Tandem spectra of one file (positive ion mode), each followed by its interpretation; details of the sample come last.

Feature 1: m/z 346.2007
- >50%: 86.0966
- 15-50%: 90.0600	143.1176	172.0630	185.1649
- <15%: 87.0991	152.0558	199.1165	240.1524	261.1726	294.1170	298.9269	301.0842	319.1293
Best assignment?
Ion formula probably C20H28NO4+. Much of the strong signal is not assigned to this ion. Eluted at 1.4 min.

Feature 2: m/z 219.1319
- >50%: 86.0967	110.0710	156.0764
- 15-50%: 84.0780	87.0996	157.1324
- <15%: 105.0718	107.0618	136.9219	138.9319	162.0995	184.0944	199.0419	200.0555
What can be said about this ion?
Possibly a dimer of the ion at 110.0710. Low-mass fragments fit 110.0710 C5H8N3+. Possible markers: 110.0710 (histidine immonium). Formula: undetermined. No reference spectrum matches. Eluted at 1.5 min.

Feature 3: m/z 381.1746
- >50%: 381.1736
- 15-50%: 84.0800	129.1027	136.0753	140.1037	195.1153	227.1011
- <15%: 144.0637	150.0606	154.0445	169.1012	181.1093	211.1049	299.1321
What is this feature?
C15H26N4NaO6+; most likely C15H26N4O6 as [M+Na]+. No structure assigned. Likely class: Carboxylic acids and derivatives. This ion alone may not settle the call. (p = 0.87). Eluted at 1.5 min.
Fragment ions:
- 84.0800 C5H10N+
- 129.1027 C6H13N2O+
- 136.0753 C8H10NO+
- 144.0637 C4H11NNaO3+
- 169.1012 C13H13+
- 181.1093 C8H13N4O+
- 227.1011 C8H16N2NaO4+ (C7H10N2O2 lost)
- 299.1321 C10H20N4NaO5+ (C5H6O lost)
- 381.1736 C15H26N4NaO6+ (precursor)

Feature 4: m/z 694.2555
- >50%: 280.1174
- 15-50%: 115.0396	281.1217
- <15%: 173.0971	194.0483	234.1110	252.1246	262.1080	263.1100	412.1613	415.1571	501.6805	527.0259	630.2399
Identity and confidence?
Ion formula probably C29H44NO18+. A better scan would help confirm this. (p = 0.78). Eluted at 1.5 min.
Fragment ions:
- 115.0396 C5H7O3+
- 173.0971 C12H13O+
- 262.1080 C14H16NO4+
- 280.1174 C14H18NO5+
- 412.1613 C19H26NO9+
- 630.2399 C28H40NO15+ (CH2O2 + H2O lost)

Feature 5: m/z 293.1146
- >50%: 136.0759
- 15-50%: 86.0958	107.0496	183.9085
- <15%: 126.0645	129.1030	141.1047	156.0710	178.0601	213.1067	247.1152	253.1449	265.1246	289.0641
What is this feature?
C14H17N2O5+; most likely C14H16N2O5 as [M+H]+. No structure assigned. A better scan would help confirm this. (p = 0.72). Eluted at 1.5 min.
Fragment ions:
- 86.0958 C5H12N+
- 107.0496 C7H7O+ (C7H10N2O4 lost)
- 129.1030 C6H13N2O+ (C8H4O4 lost)
- 136.0759 C8H10NO+ (C6H7NO4 lost)

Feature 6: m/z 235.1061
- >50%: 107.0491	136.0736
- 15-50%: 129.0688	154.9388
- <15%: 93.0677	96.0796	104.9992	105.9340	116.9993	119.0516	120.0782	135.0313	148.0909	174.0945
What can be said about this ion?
Composition C12H15N2O3+; not identified further. A better scan would help confirm this. Much of the strong signal is not assigned to this ion. Eluted at 1.6 min.

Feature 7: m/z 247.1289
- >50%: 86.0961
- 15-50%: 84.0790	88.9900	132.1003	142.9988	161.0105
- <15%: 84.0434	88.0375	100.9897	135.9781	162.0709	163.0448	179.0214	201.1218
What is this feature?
Ion formula probably C10H19N2O5+. Eluted at 1.6 min.

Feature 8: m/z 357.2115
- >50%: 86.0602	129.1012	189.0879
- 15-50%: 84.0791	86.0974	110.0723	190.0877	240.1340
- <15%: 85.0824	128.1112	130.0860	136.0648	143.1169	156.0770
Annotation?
[M+H]+ of C16H28N4O5; a weak lead is Ile-Pro-Gln, CCC(C)C(N)C(=O)N1CCCC1C(=O)NC(CCC(N)=O)C(=O)O or something close to it. A better scan would help confirm this. (p = 0.50). Eluted at 1.6 min.
Candidates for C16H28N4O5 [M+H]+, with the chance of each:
- Ile-Pro-Gln, CCC(C)C(N)C(=O)N1CCCC1C(=O)NC(CCC(N)=O)C(=O)O: 28%
- Leu-Pro-Gln, CC(C)CC(N)C(=O)N1CCCC1C(=O)NC(CCC(N)=O)C(=O)O: 14%
- something else: 58%
Fragment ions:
- 86.0602 C4H8NO+
- 86.0974 C5H12N+
- 130.0860 C6H12NO2+
- 156.0770 C6H10N3O2+
- 189.0879 C7H13N2O4+ (C9H16N2O lost)
- 240.1340 C11H18N3O3+ (C5H11NO2 lost)

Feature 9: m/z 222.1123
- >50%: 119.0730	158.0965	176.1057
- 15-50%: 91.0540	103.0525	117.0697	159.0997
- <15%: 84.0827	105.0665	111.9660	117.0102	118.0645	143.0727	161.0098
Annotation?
C12H16NO3+; most likely C12H15NO3 as [M+H]+. No structure assigned. (p = 0.90). Eluted at 1.6 min.
Fragment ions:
- 91.0540 C7H7+ (C5H9NO3 lost)
- 117.0697 C9H9+ (C3H7NO3 lost)
- 118.0645 C8H8N+ (C4H8O3 lost)
- 119.0730 C8H9N+•
- 143.0727 C10H9N+•
- 158.0965 C11H12N+ (CH2O2 + H2O lost)

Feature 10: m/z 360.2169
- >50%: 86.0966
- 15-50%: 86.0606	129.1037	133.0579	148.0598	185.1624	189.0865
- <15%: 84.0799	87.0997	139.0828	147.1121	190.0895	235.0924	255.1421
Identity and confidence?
Ion formula probably C21H30NO4+. Much of the strong signal is not assigned to this ion. Eluted at 1.6 min.

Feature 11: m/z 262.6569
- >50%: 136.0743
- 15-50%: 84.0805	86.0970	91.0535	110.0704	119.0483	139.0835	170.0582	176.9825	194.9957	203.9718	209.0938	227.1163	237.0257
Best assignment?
Formula: undetermined. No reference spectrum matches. Eluted at 1.6 min.

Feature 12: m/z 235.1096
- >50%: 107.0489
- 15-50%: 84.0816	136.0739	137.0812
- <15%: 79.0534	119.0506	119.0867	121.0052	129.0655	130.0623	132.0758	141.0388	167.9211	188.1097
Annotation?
Low-mass fragments fit 129.0655 C5H9N2O2+, 84.0816 C5H10N+, 79.0534 C6H7+. Possible markers: 84.0816 (lysine or pipecolate immonium). Formula: undetermined. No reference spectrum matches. Eluted at 1.6 min.

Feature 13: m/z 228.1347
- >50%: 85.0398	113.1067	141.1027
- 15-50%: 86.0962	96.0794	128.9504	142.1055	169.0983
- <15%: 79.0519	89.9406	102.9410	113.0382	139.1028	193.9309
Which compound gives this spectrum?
Ion formula probably C10H18N3O3+. (p = 0.52). Eluted at 1.7 min.
Fragment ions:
- 85.0398 C3H5N2O+ (C7H13NO2 lost)
- 86.0962 C5H12N+ (C5H6N2O3 lost)
- 113.0382 C9H5+ (CH13N3O3 lost)
- 113.1067 C6H13N2+ (C4H5NO3 lost)
- 141.1027 C7H13N2O+ (C3H5NO2 lost)

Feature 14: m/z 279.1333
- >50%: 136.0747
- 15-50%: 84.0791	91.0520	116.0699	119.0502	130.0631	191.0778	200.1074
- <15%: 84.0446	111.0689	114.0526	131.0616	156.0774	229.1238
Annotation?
C14H19N2O4+; most likely C14H18N2O4 as [M+H]+. No structure assigned. Eluted at 1.7 min.

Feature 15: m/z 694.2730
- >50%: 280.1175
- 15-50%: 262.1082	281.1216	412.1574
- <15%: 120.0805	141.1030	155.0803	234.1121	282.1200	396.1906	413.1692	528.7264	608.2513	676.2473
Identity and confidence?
Low-mass fragments fit 141.1030 C7H13N2O+, 120.0805 C8H10N+. Formula: undetermined. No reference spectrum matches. Eluted at 1.7 min.

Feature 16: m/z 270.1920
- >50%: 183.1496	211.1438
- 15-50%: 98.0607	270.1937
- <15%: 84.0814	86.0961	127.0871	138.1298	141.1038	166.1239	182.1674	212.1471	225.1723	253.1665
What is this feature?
[M+H]+ of C12H23N5O2; a weak lead is cyclo(L-Leu-Arg), CC(C)CC1NC(=O)C(CCCNC(=N)N)NC1=O or something close to it. Likely class: Carboxylic acids and derivatives. (p = 0.52). Eluted at 1.8 min.
Candidates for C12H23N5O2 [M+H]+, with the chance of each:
- cyclo(L-Leu-Arg), CC(C)CC1NC(=O)C(CCCNC(=N)N)NC1=O: 44%
- CCC(C)C1NC(=O)C(CCCNC(=N)N)NC1=O (in silico): 7%
- something else: 49%
Fragment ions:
- 84.0814 C5H10N+ (C7H14N4O2 lost)
- 86.0961 C5H12N+ (C7H12N4O2 lost)
- 98.0607 C5H8NO+ (C7H16N4O lost)
- 127.0871 C6H11N2O+ (C6H13N3O lost)
- 183.1496 C10H19N2O+ (C2H5N3O lost)
- 211.1438 C11H19N2O2+ (CH5N3 lost)
- 225.1723 C11H21N4O+ (CH3NO lost)
- 253.1665 C12H21N4O2+ (NH3 lost)
- 270.1937 C12H24N5O2+ (precursor)

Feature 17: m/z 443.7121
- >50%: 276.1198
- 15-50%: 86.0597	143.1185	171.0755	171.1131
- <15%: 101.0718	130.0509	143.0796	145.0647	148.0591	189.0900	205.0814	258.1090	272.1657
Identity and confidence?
Low-mass fragments fit 143.1185 C7H15N2O+, 101.0718 C4H9N2O+, 86.0597 C4H8NO+. Formula: undetermined. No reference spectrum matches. Eluted at 1.8 min.

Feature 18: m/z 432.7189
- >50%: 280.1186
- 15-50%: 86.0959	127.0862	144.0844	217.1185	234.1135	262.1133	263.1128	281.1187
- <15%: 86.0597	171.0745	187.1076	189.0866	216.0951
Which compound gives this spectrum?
Low-mass fragments fit 86.0959 C5H12N+, 86.0597 C4H8NO+. Possible markers: 86.0959 (leucine or isoleucine immonium). Formula: undetermined. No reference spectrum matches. Eluted at 1.8 min.

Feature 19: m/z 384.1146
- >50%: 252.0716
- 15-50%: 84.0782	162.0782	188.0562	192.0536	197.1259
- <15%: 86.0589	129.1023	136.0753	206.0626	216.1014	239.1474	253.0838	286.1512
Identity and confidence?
Tentatively S-N6-succinyladenosine, O=C(O)CC(Nc1ncnc2c1ncn2C1OC(CO)C(O)C1O)C(=O)O (C14H17N5O8, [M+H]+). (p = 0.52). Eluted at 1.8 min.
Candidates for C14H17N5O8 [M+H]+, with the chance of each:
- S-N6-succinyladenosine, O=C(O)CC(Nc1ncnc2c1ncn2C1OC(CO)C(O)C1O)C(=O)O: 52%
- something else: 48%
Fragment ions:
- 129.1023 C6H13N2O+
- 136.0753 C8H10NO+
- 162.0782 C7H8N5+
- 192.0536 C9H8N2O3+•

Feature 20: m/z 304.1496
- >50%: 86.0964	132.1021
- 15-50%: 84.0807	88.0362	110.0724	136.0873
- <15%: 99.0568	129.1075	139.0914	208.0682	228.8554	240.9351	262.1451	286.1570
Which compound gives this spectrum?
C12H22N3O6+; most likely C12H21N3O6 as [M+H]+. No structure assigned. A better scan would help confirm this. (p = 0.91). Eluted at 1.9 min.
Candidates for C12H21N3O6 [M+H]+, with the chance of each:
- Asp-Gly-Leu, CC(C)CC(NC(=O)CNC(=O)C(N)CC(=O)O)C(=O)O: 8%
- Asp-Gly-Ile, CCC(C)C(NC(=O)CNC(=O)C(N)CC(=O)O)C(=O)O: 3%
- Gly-Asp-Ile, CCC(C)C(NC(=O)C(CC(=O)O)NC(=O)CN)C(=O)O: 3%
- something else: 86%
Fragment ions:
- 84.0807 C5H10N+
- 86.0964 C5H12N+
- 132.1021 C6H14NO2+ (C6H8N2O4 lost)
- 136.0873 C7H10N3+ (C5H12O6 lost)

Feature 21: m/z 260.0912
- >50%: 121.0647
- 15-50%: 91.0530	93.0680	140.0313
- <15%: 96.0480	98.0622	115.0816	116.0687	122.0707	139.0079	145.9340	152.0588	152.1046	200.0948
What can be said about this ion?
Ion formula probably C14H14NO4+. (p = 0.61). Eluted at 1.9 min.
Fragment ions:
- 121.0647 C8H9O+ (C6H5NO3 lost)

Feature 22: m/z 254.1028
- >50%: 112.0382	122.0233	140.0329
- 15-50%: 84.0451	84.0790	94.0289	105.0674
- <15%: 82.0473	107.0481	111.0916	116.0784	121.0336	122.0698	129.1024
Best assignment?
Ion formula probably C12H16NO5+. A better scan would help confirm this. Eluted at 2.0 min.

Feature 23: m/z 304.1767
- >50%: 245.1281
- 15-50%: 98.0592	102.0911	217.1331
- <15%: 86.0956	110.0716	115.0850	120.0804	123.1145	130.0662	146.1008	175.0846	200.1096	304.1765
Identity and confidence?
Ion formula probably C15H22N5O2+. (p = 0.63). Eluted at 2.0 min.
Candidates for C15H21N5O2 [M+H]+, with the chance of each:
- N=C(N)NCCCC1NC(=O)C(Cc2ccccc2)NC1=O: 37%
- something else: 63%
Fragment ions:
- 86.0956 C5H12N+
- 98.0592 C5H8NO+
- 102.0911 C5H12NO+
- 110.0716 C5H8N3+ (C10H14N2O2 lost)
- 120.0804 C8H10N+ (C7H12N4O2 lost)
- 175.0846 C8H9N5+•
- 217.1331 C13H17N2O+ (C2H5N3O lost)
- 245.1281 C14H17N2O2+ (CH5N3 lost)
- 304.1765 C15H22N5O2+ (precursor)

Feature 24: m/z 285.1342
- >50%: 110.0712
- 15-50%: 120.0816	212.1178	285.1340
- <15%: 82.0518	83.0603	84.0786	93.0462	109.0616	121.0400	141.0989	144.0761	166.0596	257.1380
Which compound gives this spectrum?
[M+H]+ of C15H16N4O2; a weak lead is CYCLO(-HIS-PHE), O=C1NC(Cc2cnc[nH]2)C(=O)NC1Cc1ccccc1 or something close to it. Likely class: Carboxylic acids and derivatives. (p = 0.67). Eluted at 2.0 min.
Candidates, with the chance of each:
- CYCLO(-HIS-PHE), O=C1NC(Cc2cnc[nH]2)C(=O)NC1Cc1ccccc1 as [M+H]+: 67%
- Phe-his, NC(Cc1ccccc1)C(=O)NC(Cc1cnc[nH]1)C(=O)O as [M+H-H2O]+: 9%
- something else: 24%
Fragment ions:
- 83.0603 C4H7N2+
- 110.0712 C5H8N3+ (C10H9NO2 lost)
- 120.0816 C8H10N+ (C7H7N3O2 lost)
- 121.0400 C6H5N2O+ (C9H12N2O lost)
- 144.0761 C5H10N3O2+ (C10H7N lost)
- 212.1178 C13H14N3+ (C2H3NO2 lost)
- 285.1340 C15H17N4O2+ (precursor)

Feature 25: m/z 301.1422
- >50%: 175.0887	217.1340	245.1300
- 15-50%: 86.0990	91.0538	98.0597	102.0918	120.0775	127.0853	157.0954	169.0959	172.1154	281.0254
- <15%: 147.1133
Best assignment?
Ion formula probably C18H21O4+. Possibly formed in the source. Much of the strong signal is not assigned to this ion. Eluted at 2.1 min.

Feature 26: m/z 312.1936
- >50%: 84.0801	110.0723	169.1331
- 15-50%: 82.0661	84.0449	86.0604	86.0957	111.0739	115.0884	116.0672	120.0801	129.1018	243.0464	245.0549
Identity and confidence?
Low-mass fragments fit 120.0801 C8H10N+, 86.0957 C5H12N+, 86.0604 C4H8NO+, 84.0801 C5H10N+, 84.0449 C4H6NO+. Possible markers: 120.0801 (phenylalanine immonium), 86.0957 (leucine or isoleucine immonium), 84.0801 (lysine or pipecolate immonium). Formula: undetermined. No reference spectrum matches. Eluted at 2.1 min.

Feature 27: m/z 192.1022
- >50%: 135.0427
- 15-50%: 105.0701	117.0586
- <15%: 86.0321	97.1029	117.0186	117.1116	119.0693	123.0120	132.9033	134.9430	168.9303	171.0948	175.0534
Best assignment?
Composition C11H14NO2+; not identified further. A better scan would help confirm this. Eluted at 2.1 min.

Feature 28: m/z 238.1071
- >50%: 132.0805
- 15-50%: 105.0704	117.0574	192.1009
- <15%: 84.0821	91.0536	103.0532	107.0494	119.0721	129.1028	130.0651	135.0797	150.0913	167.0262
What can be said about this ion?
[M+H]+ of C12H15NO4; a weak lead is 2-[(2-methoxyacetyl)amino]-3-phenylpropanoic acid, COCC(=O)NC(Cc1ccccc1)C(=O)O or something close to it. Likely class: Carboxylic acids and derivatives. (p = 0.51). Eluted at 2.1 min.
Candidates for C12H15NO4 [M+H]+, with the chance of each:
- 2-[(2-methoxyacetyl)amino]-3-phenylpropanoic acid, COCC(=O)NC(Cc1ccccc1)C(=O)O: 34%
- N-lactoyl-phenylalanine, CC(O)C(=O)NC(Cc1ccccc1)C(=O)O: 5%
- something else: 61%
Fragment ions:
- 91.0536 C7H7+ (C5H9NO4 lost)
- 105.0704 C8H9+ (C4H7NO4 lost)
- 107.0494 C7H7O+ (C5H9NO3 lost)
- 117.0574 C8H7N+•
- 132.0805 C9H10N+ (C3H6O4 lost)
- 135.0797 C9H11O+ (C3H5NO3 lost)

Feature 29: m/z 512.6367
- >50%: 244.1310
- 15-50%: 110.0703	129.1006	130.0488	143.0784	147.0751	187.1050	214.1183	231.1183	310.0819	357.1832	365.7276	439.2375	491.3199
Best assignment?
Formula: undetermined. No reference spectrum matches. Eluted at 2.2 min.

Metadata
Organism: Cutibacterium acnes
Mass spectrometer: maXis
Strain: Propionibacterium acnes SK137
Method: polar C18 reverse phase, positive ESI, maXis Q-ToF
Time: 72 h anaerobic incubation
Extract: methanol
Medium: fecal culture medium with bile salts
Material: bacterial culture
Study: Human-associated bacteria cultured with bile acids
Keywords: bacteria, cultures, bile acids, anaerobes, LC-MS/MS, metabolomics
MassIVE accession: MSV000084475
